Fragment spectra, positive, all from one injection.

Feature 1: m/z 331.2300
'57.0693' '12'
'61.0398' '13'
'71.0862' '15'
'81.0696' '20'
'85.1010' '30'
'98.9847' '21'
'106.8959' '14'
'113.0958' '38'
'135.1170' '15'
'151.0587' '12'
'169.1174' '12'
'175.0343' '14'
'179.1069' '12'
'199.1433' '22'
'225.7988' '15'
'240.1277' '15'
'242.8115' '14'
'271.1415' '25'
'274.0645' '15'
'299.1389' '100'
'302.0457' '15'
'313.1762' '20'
Fragments with one fitting formula: 85.1010 C6H13+, 81.0696 C6H9+, 71.0862 C5H11+, 57.0693 C4H9+. Formula: undetermined. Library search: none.

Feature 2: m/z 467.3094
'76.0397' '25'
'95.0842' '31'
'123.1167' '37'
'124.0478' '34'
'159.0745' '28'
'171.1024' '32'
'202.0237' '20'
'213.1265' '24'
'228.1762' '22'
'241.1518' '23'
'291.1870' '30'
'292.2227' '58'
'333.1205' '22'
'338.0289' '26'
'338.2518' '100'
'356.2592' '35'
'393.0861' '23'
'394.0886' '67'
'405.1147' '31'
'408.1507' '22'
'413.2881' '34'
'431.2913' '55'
Fragments with one fitting formula: 123.1167 C9H15+, 76.0397 C2H6NO2+. Formula: undetermined. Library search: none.

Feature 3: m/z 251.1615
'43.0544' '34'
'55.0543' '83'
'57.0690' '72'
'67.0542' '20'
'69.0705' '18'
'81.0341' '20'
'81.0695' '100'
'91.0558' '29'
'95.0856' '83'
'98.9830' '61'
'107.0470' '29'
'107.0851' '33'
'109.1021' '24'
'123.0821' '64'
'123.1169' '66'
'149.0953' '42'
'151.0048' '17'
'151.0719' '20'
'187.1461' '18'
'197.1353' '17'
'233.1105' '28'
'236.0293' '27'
Neutral losses: CH2O2 + H2O to 187.1461. Fragments with one fitting formula: 123.1169 C9H15+, 95.0856 C7H11+, 81.0695 C6H9+, 57.0690 C4H9+, 55.0543 C4H7+. Candidate ion formulas, none certain: C13H24NaO3+ (81% of fragment height). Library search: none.

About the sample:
Species: Homo sapiens
Mass spectrometer: 6545 Q-TOF LC/MS
Study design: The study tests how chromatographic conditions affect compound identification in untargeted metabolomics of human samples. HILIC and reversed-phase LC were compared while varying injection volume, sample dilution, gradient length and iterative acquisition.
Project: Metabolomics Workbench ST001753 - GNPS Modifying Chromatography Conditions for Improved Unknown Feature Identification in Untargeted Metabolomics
